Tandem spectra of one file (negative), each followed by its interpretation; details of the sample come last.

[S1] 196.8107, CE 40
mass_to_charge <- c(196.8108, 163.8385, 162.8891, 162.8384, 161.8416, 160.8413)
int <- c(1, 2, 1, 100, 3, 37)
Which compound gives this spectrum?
Likely inorganic or metal-containing ion. Estimated probability 0.80. Retention time: 467 s.

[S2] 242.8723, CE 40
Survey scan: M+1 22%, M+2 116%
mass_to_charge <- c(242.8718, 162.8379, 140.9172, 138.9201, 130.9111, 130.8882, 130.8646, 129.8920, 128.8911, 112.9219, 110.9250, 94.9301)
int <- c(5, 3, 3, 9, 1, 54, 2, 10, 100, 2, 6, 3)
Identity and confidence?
Likely inorganic or metal-containing ion. Estimated probability 0.80. Retention time: 467 s.

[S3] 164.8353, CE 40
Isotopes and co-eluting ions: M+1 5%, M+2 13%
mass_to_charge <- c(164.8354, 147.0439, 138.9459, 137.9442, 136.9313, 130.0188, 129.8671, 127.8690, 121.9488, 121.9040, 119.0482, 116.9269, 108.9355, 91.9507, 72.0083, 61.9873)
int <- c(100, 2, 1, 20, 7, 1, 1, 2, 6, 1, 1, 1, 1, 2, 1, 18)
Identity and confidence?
Likely inorganic or metal-containing ion. Estimated probability 0.80. Retention time: 467 s.

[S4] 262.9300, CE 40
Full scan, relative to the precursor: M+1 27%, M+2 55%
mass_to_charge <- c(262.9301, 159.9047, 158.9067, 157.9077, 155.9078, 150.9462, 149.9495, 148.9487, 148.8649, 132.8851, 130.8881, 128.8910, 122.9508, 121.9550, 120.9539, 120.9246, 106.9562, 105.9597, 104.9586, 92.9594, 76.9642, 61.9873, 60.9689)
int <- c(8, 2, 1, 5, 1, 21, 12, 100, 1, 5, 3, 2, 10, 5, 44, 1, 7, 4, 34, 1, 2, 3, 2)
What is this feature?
Likely inorganic or metal-containing ion. Estimated probability 0.80. Retention time: 467 s.

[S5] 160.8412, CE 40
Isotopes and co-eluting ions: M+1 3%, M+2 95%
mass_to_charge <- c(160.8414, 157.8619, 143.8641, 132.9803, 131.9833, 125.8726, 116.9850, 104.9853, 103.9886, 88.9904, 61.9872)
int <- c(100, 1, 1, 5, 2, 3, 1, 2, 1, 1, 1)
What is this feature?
Likely inorganic or metal-containing ion. Estimated probability 0.80. Retention time: 467 s.

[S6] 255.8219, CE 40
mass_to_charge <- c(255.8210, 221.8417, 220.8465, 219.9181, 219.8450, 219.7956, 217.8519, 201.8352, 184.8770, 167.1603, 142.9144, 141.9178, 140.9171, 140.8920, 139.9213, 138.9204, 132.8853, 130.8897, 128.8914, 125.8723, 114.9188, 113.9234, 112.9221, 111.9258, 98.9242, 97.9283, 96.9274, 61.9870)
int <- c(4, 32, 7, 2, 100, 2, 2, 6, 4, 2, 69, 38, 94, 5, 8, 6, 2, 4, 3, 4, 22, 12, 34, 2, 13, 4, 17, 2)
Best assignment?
Likely inorganic or metal-containing ion. Estimated probability 0.80. The spectrum may be mixed. Retention time: 467 s.

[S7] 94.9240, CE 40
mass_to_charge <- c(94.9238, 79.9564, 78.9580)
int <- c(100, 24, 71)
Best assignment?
Likely inorganic or metal-containing ion. A better scan would help confirm this. Estimated probability 0.78. Retention time: 467 s.

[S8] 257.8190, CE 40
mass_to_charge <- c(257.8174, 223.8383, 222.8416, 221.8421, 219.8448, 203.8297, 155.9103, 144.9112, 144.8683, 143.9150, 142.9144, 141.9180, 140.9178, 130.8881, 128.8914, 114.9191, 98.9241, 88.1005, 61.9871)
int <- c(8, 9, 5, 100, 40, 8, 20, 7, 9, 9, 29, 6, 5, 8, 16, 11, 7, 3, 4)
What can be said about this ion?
Likely inorganic or metal-containing ion. Estimated probability 0.80. Retention time: 467 s.

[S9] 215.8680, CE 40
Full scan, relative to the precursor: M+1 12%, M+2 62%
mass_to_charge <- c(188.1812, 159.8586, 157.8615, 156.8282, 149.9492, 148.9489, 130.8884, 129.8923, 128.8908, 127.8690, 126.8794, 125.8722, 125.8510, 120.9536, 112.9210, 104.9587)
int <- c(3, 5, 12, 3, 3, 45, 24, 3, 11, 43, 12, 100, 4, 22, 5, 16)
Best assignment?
Likely inorganic or metal-containing ion. Estimated probability 0.80. Retention time: 467 s.

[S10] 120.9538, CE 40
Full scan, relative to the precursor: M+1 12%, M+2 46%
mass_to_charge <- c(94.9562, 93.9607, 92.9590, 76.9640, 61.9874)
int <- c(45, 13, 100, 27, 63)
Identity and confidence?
Likely inorganic or metal-containing ion. Estimated probability 0.80. Retention time: 467 s.

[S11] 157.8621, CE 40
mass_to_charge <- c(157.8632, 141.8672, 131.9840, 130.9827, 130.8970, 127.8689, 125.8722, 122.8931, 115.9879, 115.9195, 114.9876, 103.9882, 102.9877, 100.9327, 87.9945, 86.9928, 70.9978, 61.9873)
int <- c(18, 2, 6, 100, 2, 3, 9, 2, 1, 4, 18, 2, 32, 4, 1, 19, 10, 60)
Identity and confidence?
Likely inorganic or metal-containing ion. A better scan would help confirm this. Estimated probability 0.78. The spectrum may be mixed. Retention time: 467 s.

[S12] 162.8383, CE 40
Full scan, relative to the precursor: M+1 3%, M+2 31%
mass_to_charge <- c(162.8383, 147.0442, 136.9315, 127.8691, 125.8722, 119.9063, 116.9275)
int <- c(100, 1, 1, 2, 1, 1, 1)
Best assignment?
Likely inorganic or metal-containing ion. Estimated probability 0.80. Retention time: 467 s.

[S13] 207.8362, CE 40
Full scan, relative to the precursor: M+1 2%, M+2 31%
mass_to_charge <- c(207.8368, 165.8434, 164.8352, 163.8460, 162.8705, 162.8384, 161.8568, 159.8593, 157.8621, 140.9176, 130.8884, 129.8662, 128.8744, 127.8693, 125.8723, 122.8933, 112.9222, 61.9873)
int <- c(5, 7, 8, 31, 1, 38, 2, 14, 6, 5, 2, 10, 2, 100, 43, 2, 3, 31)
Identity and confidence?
Likely inorganic or metal-containing ion. Estimated probability 0.80. Retention time: 467 s.

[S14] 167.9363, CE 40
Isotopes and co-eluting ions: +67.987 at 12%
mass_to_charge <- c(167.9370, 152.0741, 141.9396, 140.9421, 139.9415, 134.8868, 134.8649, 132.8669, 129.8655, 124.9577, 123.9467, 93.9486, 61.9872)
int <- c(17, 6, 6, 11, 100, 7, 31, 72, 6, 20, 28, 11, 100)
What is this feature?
Likely inorganic or metal-containing ion. Estimated probability 0.80. Retention time: 467 s.

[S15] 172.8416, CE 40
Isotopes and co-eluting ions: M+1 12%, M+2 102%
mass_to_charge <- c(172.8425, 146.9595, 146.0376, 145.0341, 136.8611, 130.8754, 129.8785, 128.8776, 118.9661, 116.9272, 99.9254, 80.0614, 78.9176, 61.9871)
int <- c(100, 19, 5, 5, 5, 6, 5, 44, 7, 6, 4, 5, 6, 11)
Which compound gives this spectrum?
Likely inorganic or metal-containing ion. Estimated probability 0.80. Retention time: 467 s.

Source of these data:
Species: Homo sapiens
Instrument: Thermo Orbitrap Exploris 120
Study design: Whole blood metabolomics of patients with maple syrup urine disease (BCKDHA mutation), patients after liver transplantation, and healthy controls. The design compares disease and post-transplant groups with healthy controls in positive and negative ion modes.
This injection: method: negative ion mode, C18; material: whole blood; chromatography: Reversed phase; ACQUITY UPLC BEH C18 (100 x 2.1mm,1.7um)
Data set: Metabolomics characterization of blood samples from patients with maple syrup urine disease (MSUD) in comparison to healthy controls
